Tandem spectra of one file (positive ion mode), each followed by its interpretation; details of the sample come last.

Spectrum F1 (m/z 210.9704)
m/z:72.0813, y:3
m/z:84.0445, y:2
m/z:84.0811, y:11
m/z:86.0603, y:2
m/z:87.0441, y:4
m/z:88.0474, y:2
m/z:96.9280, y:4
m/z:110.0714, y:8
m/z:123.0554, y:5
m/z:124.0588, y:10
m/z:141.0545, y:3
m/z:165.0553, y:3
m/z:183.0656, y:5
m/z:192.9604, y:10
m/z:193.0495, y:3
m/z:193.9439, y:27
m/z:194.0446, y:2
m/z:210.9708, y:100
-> Neutral losses: NH3 to 193.9439, H2O to 192.9604. Observed at 1.1 min.

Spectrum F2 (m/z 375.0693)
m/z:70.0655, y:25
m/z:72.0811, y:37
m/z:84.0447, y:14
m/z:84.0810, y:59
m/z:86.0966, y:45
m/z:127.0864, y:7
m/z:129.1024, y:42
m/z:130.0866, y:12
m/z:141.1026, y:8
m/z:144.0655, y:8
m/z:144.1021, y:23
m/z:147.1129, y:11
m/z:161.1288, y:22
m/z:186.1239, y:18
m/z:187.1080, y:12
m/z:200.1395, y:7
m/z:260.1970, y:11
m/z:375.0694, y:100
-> Low-mass fragments fit 161.1288 C7H17N2O2+, 147.1129 C6H15N2O2+, 144.1021 C7H14NO2+, 144.0655 C6H10NO3+, 141.1026 C7H13N2O+, 130.0866 C6H12NO2+, 129.1024 C6H13N2O+, 86.0966 C5H12N+, 84.0810 C5H10N+, 84.0447 C4H6NO+, 72.0811 C4H10N+, 70.0655 C4H8N+. Often a marker: 86.0966 (leucine or isoleucine immonium), 84.0810 (lysine or pipecolate immonium), 84.0447 (glutamate or glutamine fragment); isomers are possible. Observed at 1.3 min.

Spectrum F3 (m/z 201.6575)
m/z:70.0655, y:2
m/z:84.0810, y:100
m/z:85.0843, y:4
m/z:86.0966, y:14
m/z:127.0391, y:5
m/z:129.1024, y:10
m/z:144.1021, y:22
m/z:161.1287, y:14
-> No annotation. Observed at 1.7 min.

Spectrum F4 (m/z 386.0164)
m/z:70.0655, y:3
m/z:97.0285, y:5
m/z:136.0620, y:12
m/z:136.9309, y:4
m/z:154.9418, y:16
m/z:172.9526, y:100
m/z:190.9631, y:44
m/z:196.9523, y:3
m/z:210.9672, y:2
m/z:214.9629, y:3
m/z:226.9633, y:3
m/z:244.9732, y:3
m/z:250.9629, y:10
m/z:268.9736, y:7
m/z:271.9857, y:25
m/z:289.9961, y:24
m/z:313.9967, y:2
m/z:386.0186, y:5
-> Likely inorganic or metal-containing ion. Observed at 3.4 min.

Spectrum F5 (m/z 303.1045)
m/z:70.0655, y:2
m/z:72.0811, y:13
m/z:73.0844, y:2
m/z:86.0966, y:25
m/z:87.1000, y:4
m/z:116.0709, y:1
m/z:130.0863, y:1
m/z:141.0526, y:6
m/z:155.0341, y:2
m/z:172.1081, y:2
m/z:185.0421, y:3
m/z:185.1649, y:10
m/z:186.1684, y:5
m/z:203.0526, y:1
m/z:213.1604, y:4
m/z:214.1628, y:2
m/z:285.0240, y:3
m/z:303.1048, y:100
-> Neutral losses: C6H10O5 to 141.0526. Low-mass fragments fit 172.1081 C7H14N3O2+, 86.0966 C5H12N+, 72.0811 C4H10N+, 70.0655 C4H8N+. Often a marker: 86.0966 (leucine or isoleucine immonium); isomers are possible. Observed at 5.2 min.

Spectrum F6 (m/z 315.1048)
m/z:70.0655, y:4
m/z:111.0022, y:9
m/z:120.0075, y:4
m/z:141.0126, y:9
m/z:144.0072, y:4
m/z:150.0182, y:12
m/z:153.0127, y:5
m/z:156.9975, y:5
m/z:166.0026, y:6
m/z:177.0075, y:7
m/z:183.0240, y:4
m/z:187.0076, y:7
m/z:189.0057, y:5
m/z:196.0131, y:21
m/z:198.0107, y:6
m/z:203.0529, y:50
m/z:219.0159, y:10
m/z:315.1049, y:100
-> Low-mass fragments fit 70.0655 C4H8N+. Observed at 5.3 min.

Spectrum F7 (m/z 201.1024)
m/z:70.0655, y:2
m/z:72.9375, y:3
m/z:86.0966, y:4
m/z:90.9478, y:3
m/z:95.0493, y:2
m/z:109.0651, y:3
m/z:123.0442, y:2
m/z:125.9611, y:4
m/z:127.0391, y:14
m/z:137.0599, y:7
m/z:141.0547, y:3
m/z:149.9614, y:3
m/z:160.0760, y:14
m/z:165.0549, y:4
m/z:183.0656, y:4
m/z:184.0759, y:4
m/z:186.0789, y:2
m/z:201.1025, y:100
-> Composition C12H13N2O+; not identified further. Observed at 5.6 min.

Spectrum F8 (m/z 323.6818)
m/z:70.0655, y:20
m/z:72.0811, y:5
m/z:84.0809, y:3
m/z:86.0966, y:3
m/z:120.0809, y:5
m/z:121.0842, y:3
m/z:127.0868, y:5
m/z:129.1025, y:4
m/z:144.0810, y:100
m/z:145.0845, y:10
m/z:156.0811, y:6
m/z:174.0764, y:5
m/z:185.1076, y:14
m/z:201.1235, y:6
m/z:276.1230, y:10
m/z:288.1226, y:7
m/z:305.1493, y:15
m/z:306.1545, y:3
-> Low-mass fragments fit 120.0809 C8H10N+, 70.0655 C4H8N+. Often a marker: 70.0655 (proline immonium); isomers are possible. Observed at 7.4 min.

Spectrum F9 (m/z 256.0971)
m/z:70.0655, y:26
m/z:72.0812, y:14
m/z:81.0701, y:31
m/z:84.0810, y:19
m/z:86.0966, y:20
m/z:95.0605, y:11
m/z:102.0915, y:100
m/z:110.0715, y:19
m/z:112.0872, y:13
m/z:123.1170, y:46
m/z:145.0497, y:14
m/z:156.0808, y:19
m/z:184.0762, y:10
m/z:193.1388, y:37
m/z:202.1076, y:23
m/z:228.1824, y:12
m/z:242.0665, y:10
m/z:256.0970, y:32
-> Composition C15H14NO3+; not identified further. This ion alone may not settle the call. Observed at 7.6 min.

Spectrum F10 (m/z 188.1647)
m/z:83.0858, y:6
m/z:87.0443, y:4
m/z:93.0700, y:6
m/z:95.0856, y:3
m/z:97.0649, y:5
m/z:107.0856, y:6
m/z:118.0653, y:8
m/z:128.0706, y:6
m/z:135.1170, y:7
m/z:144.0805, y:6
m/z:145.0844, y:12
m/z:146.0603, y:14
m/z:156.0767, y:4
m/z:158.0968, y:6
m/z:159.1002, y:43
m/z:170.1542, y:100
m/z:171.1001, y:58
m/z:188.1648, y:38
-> Ion C10H22NO2+, likely [M+H]+ of C10H21NO2; structure open. Observed at 8.0 min.

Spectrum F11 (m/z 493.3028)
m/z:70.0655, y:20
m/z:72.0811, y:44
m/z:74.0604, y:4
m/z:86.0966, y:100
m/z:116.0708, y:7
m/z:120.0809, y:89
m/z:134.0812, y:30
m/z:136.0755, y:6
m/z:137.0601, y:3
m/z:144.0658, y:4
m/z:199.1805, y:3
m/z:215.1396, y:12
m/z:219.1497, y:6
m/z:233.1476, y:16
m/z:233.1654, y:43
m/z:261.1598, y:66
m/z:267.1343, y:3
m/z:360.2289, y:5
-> Formula candidates: C25H41N4O6+ (93% of fragment height). The first would be C25H40N4O6 as [M+H]+. Assuming C25H41N4O6+: main product ions: 360.2289 C20H30N3O3+, 261.1598 C15H21N2O2+, 233.1654 C14H21N2O+, 219.1497 C13H19N2O+, 215.1396 C10H19N2O3+, 144.0658 C6H10NO3+, 136.0755 C8H10NO+, 134.0812 C5H12NO3+, 120.0809 C8H10N+, 116.0708 C5H10NO2+, 86.0966 C5H12N+, 74.0604 C3H8NO+, 72.0811 C4H10N+, 70.0655 C4H8N+. Observed at 8.3 min.

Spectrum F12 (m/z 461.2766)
m/z:70.0655, y:100, ion:C4H8N+
m/z:72.0812, y:3
m/z:86.0966, y:31, ion:C5H12N+
m/z:119.0493, y:4
m/z:120.0809, y:27, ion:C8H10N+
m/z:147.0442, y:39, ion:C9H7O2+
m/z:201.1236, y:100, ion:C9H17N2O3+
m/z:233.1652, y:8, ion:C14H21N2O+
m/z:261.1602, y:2
m/z:300.1224, y:5
m/z:320.1861, y:2
-> Ion C24H37N4O5+, likely [M+H]+ of C24H36N4O5; structure open. Observed at 8.3 min.
Candidates for C24H36N4O5 [M+H]+, with the chance of each: CCC(C)C(NC(=O)C(N)Cc1ccccc1)C(=O)N1CCCC1C(=O)NC(C)(C)C(=O)O (in silico) (11%); CC(C)CC(NC(=O)C(N)Cc1ccccc1)C(=O)N1CCCC1C(=O)NCCCC(=O)O (in silico) (4%); other (85%)

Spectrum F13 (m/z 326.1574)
m/z:81.0337, y:3, ion:C5H5O+
m/z:84.0446, y:3, ion:C4H6NO+
m/z:86.0966, y:4, ion:C5H12N+
m/z:97.0286, y:4, ion:C5H5O2+
m/z:98.0318, y:3
m/z:123.0809, y:4, ion:C8H11O+
m/z:135.0443, y:2, ion:C8H7O2+
m/z:136.0478, y:3
m/z:146.0323, y:2
m/z:154.0866, y:2, ion:C8H12NO2+
m/z:163.0393, y:15, ion:C9H7O3+
m/z:164.0426, y:24
m/z:164.0709, y:2, ion:C9H10NO2+
m/z:211.0944, y:7, ion:C9H16NaO4+
m/z:280.1526, y:24, ion:C13H23NNaO4+
m/z:308.0871, y:3
m/z:308.1468, y:9, ion:C14H23NNaO5+
m/z:326.1579, y:100, ion:C14H25NNaO6+ precursor
-> Ion C14H25NNaO6+, likely [M+Na]+ of C14H25NO6; structure open. Observed at 8.9 min.

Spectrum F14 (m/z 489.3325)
m/z:72.0447, y:4
m/z:109.1012, y:3
m/z:132.0809, y:10, ion:C9H10N+
m/z:139.1120, y:3
m/z:144.0810, y:100, ion:C10H10N+
m/z:156.0810, y:2
m/z:156.1386, y:3
m/z:163.0396, y:2
m/z:173.1183, y:4, ion:C9H17O3+
m/z:186.0915, y:8, ion:C12H12NO+
m/z:203.1181, y:16, ion:C12H15N2O+
m/z:375.2286, y:15, ion:C21H31N2O4+
m/z:489.3330, y:25, ion:C28H45N2O5+ precursor
-> Ion C28H45N2O5+, likely [M+H]+ of C28H44N2O5; structure open. Observed at 9.2 min.

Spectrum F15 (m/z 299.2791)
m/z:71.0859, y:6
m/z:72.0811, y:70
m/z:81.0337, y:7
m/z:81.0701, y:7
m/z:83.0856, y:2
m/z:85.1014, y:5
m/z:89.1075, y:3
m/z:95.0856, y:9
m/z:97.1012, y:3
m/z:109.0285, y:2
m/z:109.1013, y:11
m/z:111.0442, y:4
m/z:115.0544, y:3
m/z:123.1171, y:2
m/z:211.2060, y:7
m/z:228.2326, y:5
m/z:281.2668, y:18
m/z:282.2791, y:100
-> Low-mass fragments fit 95.0856 C7H11+, 81.0701 C6H9+, 81.0337 C5H5O+, 72.0811 C4H10N+, 71.0859 C5H11+. Observed at 9.8 min.

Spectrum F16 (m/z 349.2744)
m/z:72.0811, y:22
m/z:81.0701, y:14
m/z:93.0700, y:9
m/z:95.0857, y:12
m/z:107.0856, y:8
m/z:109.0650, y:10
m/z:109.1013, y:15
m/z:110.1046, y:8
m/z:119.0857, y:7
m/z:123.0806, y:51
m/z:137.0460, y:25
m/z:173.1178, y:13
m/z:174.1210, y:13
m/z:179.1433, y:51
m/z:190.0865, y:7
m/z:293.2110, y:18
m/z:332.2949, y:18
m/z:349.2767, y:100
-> Neutral losses: C4H8 to 293.2110. Low-mass fragments fit 173.1178 C9H17O3+, 137.0460 C5H5N4O+, 123.0806 C8H11O+, 119.0857 C9H11+, 109.1013 C8H13+, 109.0650 C7H9O+, 107.0856 C8H11+, 95.0857 C7H11+, 93.0700 C7H9+, 81.0701 C6H9+, 72.0811 C4H10N+. Observed at 9.9 min.

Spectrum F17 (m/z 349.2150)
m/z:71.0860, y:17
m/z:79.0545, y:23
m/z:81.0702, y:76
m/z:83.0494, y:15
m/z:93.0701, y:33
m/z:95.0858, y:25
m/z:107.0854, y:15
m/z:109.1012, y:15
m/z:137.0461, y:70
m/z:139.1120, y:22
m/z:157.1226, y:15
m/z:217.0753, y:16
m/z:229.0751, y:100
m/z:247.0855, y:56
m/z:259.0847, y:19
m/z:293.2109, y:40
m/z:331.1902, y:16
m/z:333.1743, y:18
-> Low-mass fragments fit 157.1226 C9H17O2+, 139.1120 C9H15O+, 137.0461 C5H5N4O+, 109.1012 C8H13+, 107.0854 C8H11+, 95.0858 C7H11+, 93.0701 C7H9+, 83.0494 C5H7O+, 81.0702 C6H9+, 79.0545 C6H7+, 71.0860 C5H11+. Observed at 10.3 min.

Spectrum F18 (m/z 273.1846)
m/z:79.0546, y:30, ion:C6H7+
m/z:85.0650, y:35, ion:C5H9O+
m/z:99.0806, y:19, ion:C6H11O+
m/z:105.0700, y:17, ion:C8H9+
m/z:107.0857, y:17, ion:C8H11+
m/z:109.1014, y:17, ion:C8H13+
m/z:119.0857, y:22, ion:C9H11+
m/z:121.1014, y:35, ion:C9H13+
m/z:131.0857, y:13, ion:C10H11+
m/z:133.1014, y:22, ion:C10H13+
m/z:137.0963, y:100, ion:C9H13O+
m/z:145.1013, y:17, ion:C11H13+
m/z:147.1172, y:13, ion:C11H15+
m/z:163.1122, y:15, ion:C11H15O+
m/z:173.1329, y:25, ion:C13H17+
m/z:191.1432, y:19, ion:C13H19O+
m/z:219.1385, y:17, ion:C14H19O2+
m/z:257.1904, y:18
-> Best ion formula, uncertain: C18H25O2+. Observed at 10.4 min.

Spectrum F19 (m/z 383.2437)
m/z:81.0702, y:14, ion:C6H9+
m/z:95.0858, y:6, ion:C7H11+
m/z:109.0648, y:9, ion:C7H9O+
m/z:111.0443, y:18, ion:C6H7O2+
m/z:125.0600, y:6, ion:C7H9O2+
m/z:133.1013, y:6, ion:C10H13+
m/z:137.0599, y:100, ion:C8H9O2+
m/z:147.1170, y:9, ion:C11H15+
m/z:149.0965, y:6, ion:C10H13O+
m/z:161.0965, y:8, ion:C11H13O+
m/z:175.1125, y:7, ion:C12H15O+
m/z:203.1798, y:9, ion:C15H23+
m/z:231.1750, y:14, ion:C16H23O+
m/z:249.1853, y:15, ion:C16H25O2+
m/z:277.1800, y:47, ion:C17H25O3+
m/z:295.1902, y:53, ion:C17H27O4+
m/z:351.2172, y:6, ion:C20H31O5+
m/z:383.2487, y:13
-> Ion C21H35O6+, likely [M+H]+ of C21H34O6; structure open. Observed at 10.9 min.

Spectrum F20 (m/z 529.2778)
m/z:109.1015, y:3
m/z:195.0032, y:4
m/z:209.1153, y:99, ion:C10H18NaO3+
m/z:349.2359, y:100, ion:C19H34NaO4+
m/z:485.2884, y:4, ion:C27H42NaO6+
m/z:529.2781, y:74, ion:C28H42NaO8+ precursor
-> Ion C28H42NaO8+, likely [M+Na]+ of C28H42O8; structure open. Observed at 11.6 min.

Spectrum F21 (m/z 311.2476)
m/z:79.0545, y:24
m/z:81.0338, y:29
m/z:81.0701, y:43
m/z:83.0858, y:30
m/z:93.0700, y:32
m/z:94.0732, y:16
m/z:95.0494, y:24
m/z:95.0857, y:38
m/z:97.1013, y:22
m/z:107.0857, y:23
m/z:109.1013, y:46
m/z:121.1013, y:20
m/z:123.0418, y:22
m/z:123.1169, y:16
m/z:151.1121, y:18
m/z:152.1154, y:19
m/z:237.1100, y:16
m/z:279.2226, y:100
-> Neutral losses: CH4O to 279.2226. Low-mass fragments fit 123.1169 C9H15+, 121.1013 C9H13+, 109.1013 C8H13+, 107.0857 C8H11+, 97.1013 C7H13+, 95.0857 C7H11+, 95.0494 C6H7O+, 93.0700 C7H9+, 83.0858 C6H11+, 81.0701 C6H9+, 81.0338 C5H5O+, 79.0545 C6H7+. Observed at 13.5 min.

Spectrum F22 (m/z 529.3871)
m/z:71.0862, y:1, ion:C5H11+
m/z:79.0544, y:1, ion:C6H7+
m/z:81.0705, y:2, ion:C6H9+
m/z:89.0603, y:2
m/z:93.0699, y:2, ion:C7H9+
m/z:95.0860, y:5, ion:C7H11+
m/z:106.0531, y:1
m/z:107.0864, y:2, ion:C8H11+
m/z:109.1018, y:3, ion:C8H13+
m/z:123.0418, y:5, ion:C5H8NaO2+
m/z:123.0807, y:2, ion:C8H11O+
m/z:137.0578, y:2, ion:C6H10NaO2+
m/z:195.0041, y:2
m/z:209.0791, y:5, ion:C9H14NaO4+
m/z:267.1212, y:2, ion:C12H20NaO5+
m/z:447.3505, y:2
m/z:483.3822, y:28, ion:C30H52NaO3+
m/z:529.3895, y:100, ion:C31H54NaO5+ precursor
-> Best ion formula, uncertain: C31H54NaO5+. Observed at 13.6 min.
Candidates for C31H54O5 [M+Na]+, with the chance of each: CC(C)(CO)CCCCC1CCCC(CCCC2CCCC(CCCCC(C)(C)OC=O)C2=O)C1=O (4%); CC(C)(O)CCCC(C)(O)C1CCC2(C)C1C(O)CC1C3(C)CCC(OC=O)C(C)(C)C3CCC12C (3%); CC(C)(O)CCCC(C)(O)C1CCC2(C)C1C(OC=O)CC1C3(C)CCC(O)C(C)(C)C3CCC12C (3%); other (90%)

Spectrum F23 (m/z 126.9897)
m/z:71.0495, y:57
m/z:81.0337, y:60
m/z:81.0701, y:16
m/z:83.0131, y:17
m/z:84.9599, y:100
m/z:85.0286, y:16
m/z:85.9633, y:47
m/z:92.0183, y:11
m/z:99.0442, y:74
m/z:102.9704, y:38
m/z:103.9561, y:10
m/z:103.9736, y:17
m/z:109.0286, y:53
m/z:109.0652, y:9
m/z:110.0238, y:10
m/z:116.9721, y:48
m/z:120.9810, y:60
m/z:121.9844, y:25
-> Unassigned. Observed at 15.5 min.

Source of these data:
Organism: Solanum lycopersicum
Instrument: Q Exactive
Study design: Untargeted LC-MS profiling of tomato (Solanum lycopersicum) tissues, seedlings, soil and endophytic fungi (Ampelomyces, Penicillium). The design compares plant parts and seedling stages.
Sample metadata: method: Scherzo column, positive ESI, Q Exactive; material: Skin; extract: methanol-water (1:1)
Dataset: Tomato Endophyte Positive Mode
